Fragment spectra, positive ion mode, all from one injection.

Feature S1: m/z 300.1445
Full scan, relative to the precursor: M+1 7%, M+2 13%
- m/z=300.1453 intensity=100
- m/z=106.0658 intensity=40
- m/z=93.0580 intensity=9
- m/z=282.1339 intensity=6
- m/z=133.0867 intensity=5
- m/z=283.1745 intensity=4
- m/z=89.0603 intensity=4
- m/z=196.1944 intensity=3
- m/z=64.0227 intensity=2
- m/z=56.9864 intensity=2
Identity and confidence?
Formula candidates: C14H22NO6+ (59% of fragment height). The first would be C14H21NO6 as [M+H]+. Assuming C14H22NO6+: peaks explained: 133.0867 C6H13O3+, 106.0658 C7H8N+, 89.0603 C4H9O2+. RT = 215 s Energy setting: 40.

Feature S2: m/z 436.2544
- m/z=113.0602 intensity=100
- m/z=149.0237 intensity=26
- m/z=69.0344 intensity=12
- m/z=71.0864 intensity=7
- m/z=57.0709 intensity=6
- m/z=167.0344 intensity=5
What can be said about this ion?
[M+NH4]+ of C20H34O9; best candidate, uncertain: C=C(C)C(=O)OCCOCCOCCOCCOCCOCCOC(=O)C(=C)C. Likely class: Carboxylic acids and derivatives. The spectrum may be mixed. RT = 214 s Energy setting: 40.
Peak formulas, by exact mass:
167.0344 = C8H7O4+
149.0237 = C8H5O3+
113.0602 = C6H9O2+
71.0864 = C5H11+
69.0344 = C4H5O+
57.0709 = C4H9+
Structure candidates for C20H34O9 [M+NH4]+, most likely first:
C=C(C)C(=O)OCCOCCOCCOCCOCCOCCOC(=O)C(=C)C 0.65
none of these 0.35

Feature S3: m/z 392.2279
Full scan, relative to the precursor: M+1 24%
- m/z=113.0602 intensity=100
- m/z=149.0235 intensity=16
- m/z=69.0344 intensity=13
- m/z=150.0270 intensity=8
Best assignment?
[M+NH4]+ of C18H30O8; best candidate, uncertain: C=C(C)C(=O)OCCOCCOCCOCCOCCOC(=O)C(=C)C. RT = 219 s Energy setting: 40.
Peak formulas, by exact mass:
149.0235 = C8H5O3+
113.0602 = C6H9O2+
69.0344 = C4H5O+
Structure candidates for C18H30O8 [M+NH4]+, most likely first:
C=C(C)C(=O)OCCOCCOCCOCCOCCOC(=O)C(=C)C 0.70
none of these 0.30

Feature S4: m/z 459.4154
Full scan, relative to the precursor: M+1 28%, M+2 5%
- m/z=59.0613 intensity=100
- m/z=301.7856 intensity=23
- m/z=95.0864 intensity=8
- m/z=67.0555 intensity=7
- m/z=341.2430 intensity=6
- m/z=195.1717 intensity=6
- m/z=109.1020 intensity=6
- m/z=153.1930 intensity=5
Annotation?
Low-mass fragments fit 109.1020 C8H13+, 95.0864 C7H11+, 59.0613 C2H7N2+. Formula candidates: C26H55N2O4+ (51% of fragment height). RT = 209 s Energy setting: 40.

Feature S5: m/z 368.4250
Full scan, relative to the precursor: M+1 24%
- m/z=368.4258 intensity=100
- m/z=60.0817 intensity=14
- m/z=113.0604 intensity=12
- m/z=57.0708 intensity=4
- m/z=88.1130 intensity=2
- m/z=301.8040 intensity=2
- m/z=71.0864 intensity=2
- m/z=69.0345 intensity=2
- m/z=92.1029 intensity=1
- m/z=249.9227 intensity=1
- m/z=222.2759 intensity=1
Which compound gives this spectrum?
[M]+ of C25H54N; probably docosyl(trimethyl)azanium, CCCCCCCCCCCCCCCCCCCCCC[N+](C)(C)C or a near isomer. Likely class: Organonitrogen compounds. RT = 212 s Energy setting: 40.
Peak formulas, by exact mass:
368.4258 = precursor
88.1130 = C5H14N+
71.0864 = C5H11+
60.0817 = C3H10N+
57.0708 = C4H9+
Structure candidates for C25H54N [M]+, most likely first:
docosyl(trimethyl)azanium, CCCCCCCCCCCCCCCCCCCCCC[N+](C)(C)C 0.70
none of these 0.30

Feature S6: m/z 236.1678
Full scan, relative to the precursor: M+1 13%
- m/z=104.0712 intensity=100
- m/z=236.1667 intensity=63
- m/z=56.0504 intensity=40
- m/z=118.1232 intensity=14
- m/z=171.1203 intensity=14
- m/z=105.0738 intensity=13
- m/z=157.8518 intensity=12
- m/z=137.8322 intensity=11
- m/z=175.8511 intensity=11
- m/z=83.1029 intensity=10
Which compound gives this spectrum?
Low-mass fragments fit 118.1232 C6H16NO+, 104.0712 C4H10NO2+. RT = 208 s Energy setting: 40.

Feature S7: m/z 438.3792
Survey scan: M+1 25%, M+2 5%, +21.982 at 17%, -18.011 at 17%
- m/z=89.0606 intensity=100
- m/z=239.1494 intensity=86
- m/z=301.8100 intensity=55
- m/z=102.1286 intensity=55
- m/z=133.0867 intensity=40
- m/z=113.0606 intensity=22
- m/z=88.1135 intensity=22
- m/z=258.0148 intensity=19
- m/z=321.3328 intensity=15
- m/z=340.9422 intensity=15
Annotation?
Ion formula probably C23H52NO6+. Likely class: Organooxygen compounds. RT = 207 s Energy setting: 40.
Peak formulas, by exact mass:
113.0606 = C6H9O2+

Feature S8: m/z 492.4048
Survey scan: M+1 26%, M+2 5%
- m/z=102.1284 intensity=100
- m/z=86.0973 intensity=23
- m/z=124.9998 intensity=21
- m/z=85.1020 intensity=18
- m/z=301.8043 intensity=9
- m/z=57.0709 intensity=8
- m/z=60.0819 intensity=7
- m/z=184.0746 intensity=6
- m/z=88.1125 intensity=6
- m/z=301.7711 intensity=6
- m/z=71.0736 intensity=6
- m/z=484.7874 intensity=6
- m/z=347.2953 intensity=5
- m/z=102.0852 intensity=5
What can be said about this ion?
Ion formula probably C30H54NO4+. This scan alone may not settle the call. RT = 215 s Energy setting: 40.
Peak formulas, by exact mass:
85.1020 = C6H13+
57.0709 = C4H9+

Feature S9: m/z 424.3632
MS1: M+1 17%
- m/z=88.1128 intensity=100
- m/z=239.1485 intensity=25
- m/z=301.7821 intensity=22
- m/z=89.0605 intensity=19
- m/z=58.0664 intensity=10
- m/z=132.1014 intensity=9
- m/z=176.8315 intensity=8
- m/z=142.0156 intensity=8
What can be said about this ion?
Ion formula probably C22H50NO6+. Likely class: Organooxygen compounds. This scan alone may not settle the call. RT = 215 s Energy setting: 40.

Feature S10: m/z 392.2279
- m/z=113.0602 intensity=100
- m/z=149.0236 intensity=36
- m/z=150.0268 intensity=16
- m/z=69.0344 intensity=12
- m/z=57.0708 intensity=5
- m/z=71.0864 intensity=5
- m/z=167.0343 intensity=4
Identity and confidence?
Likely C=C(C)C(=O)OCCOCCOCCOCCOCCOC(=O)C(=C)C (C18H30O8, [M+NH4]+). The spectrum may be mixed. RT = 214 s Energy setting: 40.
Peak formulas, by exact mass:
167.0343 = C8H7O4+
149.0236 = C8H5O3+
113.0602 = C6H9O2+ (*CCOC(=O)C(=C)C)
71.0864 = C5H11+
69.0344 = C4H5O+ (*C(=O)C(=C)C)
57.0708 = C4H9+
Structure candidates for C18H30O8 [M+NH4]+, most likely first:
C=C(C)C(=O)OCCOCCOCCOCCOCCOC(=O)C(=C)C 0.71
none of these 0.29

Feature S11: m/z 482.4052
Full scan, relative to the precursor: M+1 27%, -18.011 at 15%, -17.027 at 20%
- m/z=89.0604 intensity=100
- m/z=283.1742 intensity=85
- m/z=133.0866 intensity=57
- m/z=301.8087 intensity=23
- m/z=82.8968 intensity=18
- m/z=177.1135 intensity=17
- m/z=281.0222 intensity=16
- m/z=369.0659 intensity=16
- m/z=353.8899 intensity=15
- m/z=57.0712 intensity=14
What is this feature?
C25H56NO7+; most likely C25H52O7 as [M+NH4]+. No structure assigned. Likely class: Organooxygen compounds. This scan alone may not settle the call. RT = 217 s Energy setting: 40.
Peak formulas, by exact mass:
57.0712 = C4H9+
Structure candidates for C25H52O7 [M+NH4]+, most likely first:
CCCCCCCCCCCCCOCCOCCOCCOCCOCCOCCO 0.23
CCCCCCCCCCCC(C)OCCOCCOCCOCCOCCOCCO (in silico) 0.05
none of these 0.72

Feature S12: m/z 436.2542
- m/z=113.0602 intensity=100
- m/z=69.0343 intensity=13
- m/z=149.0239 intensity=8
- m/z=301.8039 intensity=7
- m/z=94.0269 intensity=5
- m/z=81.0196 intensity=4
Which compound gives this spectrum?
[M+NH4]+ of C20H34O9; best candidate, uncertain: C=C(C)C(=O)OCCOCCOCCOCCOCCOCCOC(=O)C(=C)C. Likely class: Carboxylic acids and derivatives. The spectrum may be mixed. RT = 209 s Energy setting: 40.
Peak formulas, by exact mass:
149.0239 = C8H5O3+
113.0602 = C6H9O2+
81.0196 = CH5O4+
69.0343 = C4H5O+
Structure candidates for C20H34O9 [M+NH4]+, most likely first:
C=C(C)C(=O)OCCOCCOCCOCCOCCOCCOC(=O)C(=C)C 0.66
none of these 0.34

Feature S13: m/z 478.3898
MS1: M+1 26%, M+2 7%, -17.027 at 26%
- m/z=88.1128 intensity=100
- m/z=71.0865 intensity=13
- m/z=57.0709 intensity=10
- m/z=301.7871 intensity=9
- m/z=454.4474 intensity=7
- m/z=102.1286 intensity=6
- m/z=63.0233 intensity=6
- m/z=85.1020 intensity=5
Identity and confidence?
Ion formula probably C29H52NO4+. RT = 219 s Energy setting: 40.
Peak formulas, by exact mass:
102.1286 = C6H16N+
88.1128 = C5H14N+
85.1020 = C6H13+
71.0865 = C5H11+
63.0233 = C5H3+
57.0709 = C4H9+

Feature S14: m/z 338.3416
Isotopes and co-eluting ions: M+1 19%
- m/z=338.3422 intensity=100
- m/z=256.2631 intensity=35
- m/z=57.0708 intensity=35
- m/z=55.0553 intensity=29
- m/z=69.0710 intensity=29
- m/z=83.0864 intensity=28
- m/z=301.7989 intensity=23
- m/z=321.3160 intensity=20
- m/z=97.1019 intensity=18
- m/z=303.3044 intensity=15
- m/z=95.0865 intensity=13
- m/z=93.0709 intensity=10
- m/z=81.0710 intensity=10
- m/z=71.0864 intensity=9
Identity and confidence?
C22H44NO+; most likely C22H43NO as [M+H]+. No structure assigned. RT = 214 s Energy setting: 40.
Peak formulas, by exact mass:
338.3422 = precursor
97.1019 = C7H13+
95.0865 = C7H11+
93.0709 = C7H9+
83.0864 = C6H11+
81.0710 = C6H9+
71.0864 = C5H11+
69.0710 = C5H9+
57.0708 = C4H9+
55.0553 = C4H7+

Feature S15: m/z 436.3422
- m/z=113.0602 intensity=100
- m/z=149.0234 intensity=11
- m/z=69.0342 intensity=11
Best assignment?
C26H46NO4+; most likely C26H42O4 as [M+NH4]+. No structure assigned. The spectrum may be mixed. RT = 208 s Energy setting: 40.
Peak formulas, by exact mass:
149.0234 = C8H5O3+
113.0602 = C6H9O2+
69.0342 = C4H5O+

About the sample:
Sample origin: Homo sapiens
Instrument: Thermo Q Exactive HF hybrid Orbitrap
Material: A549 cells
Treatment: mock infection (DMEM only)
Time: 4 days
Strain: A549
Study: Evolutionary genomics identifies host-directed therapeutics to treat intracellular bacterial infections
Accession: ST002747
